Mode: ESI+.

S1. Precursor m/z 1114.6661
**+++, 20-100%** 451.357 [C31H47O2+]	163.148 [C12H19+]	123.044 [C7H7O2+]	191.179 [C14H23+]	149.132 [C11H17+]	109.101 [C8H13+]	95.085 [C7H11+]	163.075 [C10H11O2+]	123.117 [C9H15+]	205.195 [C15H25+]	137.060 [C8H9O2+]	149.060 [C9H9O2+]
**++, 5-20%** 177.091 [C11H13O2+]	135.117 [C10H15+]	177.164 [C13H21+]	81.070 [C6H9+]	259.169 [C17H23O2+]	121.101 [C9H13+]	137.132 [C10H17+]	452.360	469.367 [C31H49O3+]	231.138 [C15H19O2+]	107.085 [C8H11+]	217.195 [C16H25+]	219.211 [C16H27+]	97.101 [C7H13+]	468.384 [C31H50NO2+]	69.070 [C5H9+]	245.226 [C18H29+]	287.200 [C19H27O2+]	245.153 [C16H21O2+]	83.086 [C6H11+]	233.154 [C15H21O2+]	203.179 [C15H23+]
**+, 0-5%** 189.164 [C14H21+]	203.106 [C13H15O2+]
Interpretation: C62H100NO12S2+; most likely C31H48O6S as [2M+NH4]+. No structure assigned. Another ion of the same compound would help confirm this. Observed at 278 s.

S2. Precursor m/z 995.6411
**+++, 20-100%** 163.148 [C12H19+]	191.179 [C14H23+]	149.132 [C11H17+]	109.101 [C8H13+]	95.085 [C7H11+]	123.044 [C7H7O2+]	449.341
**++, 5-20%** 121.101 [C9H13+]	189.091	107.085 [C8H11+]	163.075 [C10H11O2+]	135.117 [C10H15+]	81.070 [C6H9+]	123.117 [C9H15+]	177.164 [C13H21+]	161.060	205.195 [C15H25+]	137.060 [C8H9O2+]	147.117 [C11H15+]	203.180 [C15H23+]	201.164 [C15H21+]	175.076	137.132 [C10H17+]	119.085 [C9H11+]	69.070 [C5H9+]	189.164 [C14H21+]	149.060 [C9H9O2+]
**+, 0-5%** 93.070 [C7H9+]	164.151	177.091 [C11H13O2+]	175.148 [C13H19+]	192.182	161.133	83.086	203.107	217.195
Interpretation: Tentative composition C48H98N2NaO13P2+. Another ion of the same compound would help confirm this. Observed at 262 s.

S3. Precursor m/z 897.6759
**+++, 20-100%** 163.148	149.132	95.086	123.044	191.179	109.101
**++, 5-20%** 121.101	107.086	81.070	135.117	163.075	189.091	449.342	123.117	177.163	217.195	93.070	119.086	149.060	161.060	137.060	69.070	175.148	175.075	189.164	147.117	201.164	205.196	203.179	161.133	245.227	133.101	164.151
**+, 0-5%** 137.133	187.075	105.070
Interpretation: Small ions: 163.148 C12H19+, 161.133 C12H17+, 149.132 C11H17+, 147.117 C11H15+, 135.117 C10H15+, 133.101 C10H13+, 123.117 C9H15+, 123.044 C7H7O2+, 121.101 C9H13+, 119.086 C9H11+, 109.101 C8H13+, 107.086 C8H11+, 95.086 C7H11+, 93.070 C7H9+, 81.070 C6H9+, 69.070 C5H9+. Observed at 264 s.

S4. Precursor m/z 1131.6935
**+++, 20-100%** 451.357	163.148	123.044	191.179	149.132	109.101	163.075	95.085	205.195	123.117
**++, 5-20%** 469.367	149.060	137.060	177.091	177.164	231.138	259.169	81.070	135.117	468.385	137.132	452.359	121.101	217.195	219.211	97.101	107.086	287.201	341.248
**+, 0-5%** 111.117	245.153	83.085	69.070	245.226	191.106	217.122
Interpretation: Small ions: 163.148 C12H19+, 149.132 C11H17+, 137.132 C10H17+, 135.117 C10H15+, 123.117 C9H15+, 123.044 C7H7O2+, 121.101 C9H13+, 109.101 C8H13+, 107.086 C8H11+, 97.101 C7H13+, 95.085 C7H11+, 81.070 C6H9+. Observed at 279 s.

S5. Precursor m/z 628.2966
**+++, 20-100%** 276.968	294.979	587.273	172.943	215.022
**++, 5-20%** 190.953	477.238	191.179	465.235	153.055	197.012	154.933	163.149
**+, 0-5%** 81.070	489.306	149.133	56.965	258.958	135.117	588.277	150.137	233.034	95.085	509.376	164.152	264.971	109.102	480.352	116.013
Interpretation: Small ions: 163.149 C12H19+, 153.055 C8H9O3+. Observed at 281 s.

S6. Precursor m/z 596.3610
**+++, 20-100%** 163.148 [C12H19+]	191.179 [C14H23+]	449.342 [C31H45O2+]	149.133 [C11H17+]	109.101 [C8H13+]	95.085 [C7H11+]	123.044 [C7H7O2+]	205.195 [C15H25+]	161.060 [C10H9O2+]	123.117 [C9H15+]	81.070 [C6H9+]	135.117 [C10H15+]
**++, 5-20%** 121.101 [C9H13+]	107.086 [C8H11+]	177.164 [C13H21+]	163.076 [C10H11O2+]	467.351 [C31H47O3+]	175.076 [C11H11O2+]	144.934	217.195 [C16H25+]	135.044 [C8H7O2+]	137.132 [C10H17+]	142.939	245.226 [C18H29+]	203.180 [C15H23+]	161.132 [C12H17+]	203.106 [C13H15O2+]	189.164 [C14H21+]	189.091 [C12H13O2+]	153.055 [C8H9O3+]	93.070 [C7H9+]	119.086 [C9H11+]	69.070 [C5H9+]	447.348 [C28H47O4+]	192.183	149.059 [C9H9O2+]
Interpretation: Tentative composition C32H54NO7S+. Observed at 272 s.

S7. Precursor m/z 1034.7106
**+++, 20-100%** 451.357 [C31H47O2+]	163.148 [C12H19+]	191.179 [C14H23+]	123.044 [C7H7O2+]	149.133 [C11H17+]	163.075 [C10H11O2+]	109.101 [C8H13+]	95.085 [C7H11+]
**++, 5-20%** 123.117 [C9H15+]	205.195 [C15H25+]	452.360	149.060 [C9H9O2+]	177.091 [C11H13O2+]	135.117 [C10H15+]	137.060 [C8H9O2+]	177.164 [C13H21+]	81.070 [C6H9+]	469.368 [C31H49O3+]	259.169 [C17H23O2+]	121.101 [C9H13+]	107.085 [C8H11+]	137.132 [C10H17+]	217.195 [C16H25+]	231.138 [C15H19O2+]	97.101 [C7H13+]
**+, 0-5%** 447.349	192.183	245.226	245.154	164.152	175.075	83.086	111.117	203.179	191.108	151.075
Interpretation: Tentative composition C58H100NO14+. Observed at 280 s.

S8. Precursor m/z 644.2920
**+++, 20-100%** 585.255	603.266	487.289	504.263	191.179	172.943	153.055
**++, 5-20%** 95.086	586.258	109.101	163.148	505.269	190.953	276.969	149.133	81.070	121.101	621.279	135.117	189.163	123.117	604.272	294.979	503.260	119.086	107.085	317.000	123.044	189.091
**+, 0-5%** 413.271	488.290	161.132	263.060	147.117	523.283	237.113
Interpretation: Small ions: 163.148 C12H19+, 153.055 C8H9O3+, 149.133 C11H17+, 135.117 C10H15+, 123.117 C9H15+, 121.101 C9H13+, 119.086 C9H11+, 109.101 C8H13+, 107.085 C8H11+, 95.086 C7H11+, 81.070 C6H9+. Observed at 260 s.

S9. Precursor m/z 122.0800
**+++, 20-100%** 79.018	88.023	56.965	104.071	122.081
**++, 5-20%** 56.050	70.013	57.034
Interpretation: Losses from the precursor: H2O to 104.071. Small ions: 104.071 C4H10NO2+, 56.050 C3H6N+. Observed at 264 s.

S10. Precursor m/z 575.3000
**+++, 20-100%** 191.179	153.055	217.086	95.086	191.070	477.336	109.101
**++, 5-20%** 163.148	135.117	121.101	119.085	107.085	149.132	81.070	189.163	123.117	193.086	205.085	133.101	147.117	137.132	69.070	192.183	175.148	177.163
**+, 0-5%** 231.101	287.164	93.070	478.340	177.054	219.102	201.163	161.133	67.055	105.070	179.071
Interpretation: Formula candidates: C35H43O7+ (score 0.69, explains 95%). Under C35H43O7+: assigned ions: 217.086 C13H13O3+, 205.085 C12H13O3+, 193.086 C11H13O3+, 191.179 C14H23+, 191.070 C11H11O3+, 189.163 C14H21+, 177.163 C13H21+, 175.148 C13H19+, 163.148 C12H19+, 153.055 C8H9O3+, 149.132 C11H17+, 147.117 C11H15+, 137.132 C10H17+, 135.117 C10H15+, 133.101 C10H13+, 123.117 C9H15+, 121.101 C9H13+, 119.085 C9H11+, 109.101 C8H13+, 107.085 C8H11+, 95.086 C7H11+, 81.070 C6H9+, 69.070 C5H9+. Observed at 272 s.

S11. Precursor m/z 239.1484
**+++, 20-100%** 89.060 [C4H9O2+]	133.086 [C6H13O3+]
**++, 5-20%** 73.029 [C3H5O2+]	195.123 [C8H19O5+ loss of C2H4O]	239.149 [precursor]
**+, 0-5%** 177.112 [C8H17O4+ loss of C2H6O2]	107.070	87.044
Interpretation: [M+H]+ of C10H22O6; probably pentaethylene glycol, OCCOCCOCCOCCOCCO or a near isomer. Likely class: Organooxygen compounds. Observed at 273 s.
Chance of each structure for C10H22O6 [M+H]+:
pentaethylene glycol, OCCOCCOCCOCCOCCO 0.44
something else 0.56

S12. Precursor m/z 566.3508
**+++, 20-100%** 123.044 [C7H7O2+]	163.148 [C12H19+]	191.179 [C14H23+]	149.132 [C11H17+]	109.101 [C8H13+]	95.085 [C7H11+]	451.357	163.075 [C10H11O2+]	123.117 [C9H15+]	149.060 [C9H9O2+]	135.117 [C10H15+]	81.070 [C6H9+]
**++, 5-20%** 137.060 [C8H9O2+]	121.101 [C9H13+]	205.195 [C15H25+]	107.085 [C8H11+]	177.091 [C11H13O2+]	177.164 [C13H21+]	137.132 [C10H17+]	97.101 [C7H13+]	231.138 [C15H19O2+]	164.151	69.070 [C5H9+]	139.039 [C7H7O3+]	217.195 [C16H25+]	192.183	83.086 [C6H11+]	93.070 [C7H9+]	452.361	259.169 [C17H23O2+]	447.347 [C28H47O4+]	203.106 [C13H15O2+]	67.055 [C5H7+]
**+, 0-5%** 203.179 [C15H23+]	161.060 [C10H9O2+]	175.148 [C13H19+]
Interpretation: Tentative composition C31H52NO6S+. Another ion of the same compound would help confirm this. Observed at 264 s.

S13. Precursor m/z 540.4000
**+++, 20-100%** 191.179 [C14H23+]	522.400	178.086 [C10H12NO2+]	95.085 [C7H11+]	194.081 [C10H12NO3+]
**++, 5-20%** 163.148 [C12H19+]	149.132 [C11H17+]	109.101 [C8H13+]	135.117 [C10H15+]	121.101 [C9H13+]	81.070 [C6H9+]	107.085 [C8H11+]	540.408 [precursor]	192.183	123.117 [C9H15+]	523.397
**+, 0-5%** 93.070 [C7H9+]	137.133 [C10H17+]	194.027	218.118	316.191	504.386	69.070	196.060	150.055	58.065	196.097	182.081	119.085	67.054	133.101	236.091	318.206	152.071	334.201	330.207
Interpretation: Tentative composition C27H59NO7P+. This scan alone may not settle the call. Observed at 277 s.

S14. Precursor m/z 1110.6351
**+++, 20-100%** 191.179 [C14H23+]	163.148 [C12H19+]	449.341 [C31H45O2+]	109.101 [C8H13+]	149.132 [C11H17+]	123.044 [C7H7O2+]	95.085 [C7H11+]	467.352 [C31H47O3+]	163.075 [C10H11O2+]
**++, 5-20%** 205.195 [C15H25+]	189.091 [C12H13O2+]	135.117 [C10H15+]	123.117 [C9H15+]	161.060 [C10H9O2+]	121.101 [C9H13+]	81.070 [C6H9+]	203.106 [C13H15O2+]	177.164 [C13H21+]	257.153 [C17H21O2+]	149.060 [C9H9O2+]	339.232 [C23H31O2+]	107.085 [C8H11+]	137.133 [C10H17+]	231.138 [C15H19O2+]	137.060 [C8H9O2+]	189.163 [C14H21+]	119.085 [C9H11+]	175.075 [C11H11O2+]	217.194 [C16H25+]	450.344	97.101 [C7H13+]	177.091 [C11H13O2+]
**+, 0-5%** 285.184 [C19H25O2+]	245.226 [C18H29+]	175.148 [C13H19+]	147.117 [C11H15+]
Interpretation: C62H96NO12S2+; most likely C31H46O6S as [2M+NH4]+. No structure assigned. Another ion of the same compound would help confirm this. Observed at 261 s.

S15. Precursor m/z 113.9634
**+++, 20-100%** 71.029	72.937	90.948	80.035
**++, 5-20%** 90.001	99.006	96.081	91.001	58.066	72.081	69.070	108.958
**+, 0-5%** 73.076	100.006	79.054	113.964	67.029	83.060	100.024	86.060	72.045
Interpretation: No annotation. Observed at 271 s.

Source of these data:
Source given for the study: environmental samples
Instrument: Q Exactive
Preparation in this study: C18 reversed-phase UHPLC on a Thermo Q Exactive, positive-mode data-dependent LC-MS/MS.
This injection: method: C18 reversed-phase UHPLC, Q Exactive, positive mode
Dataset: EMP 500 Metabolomics
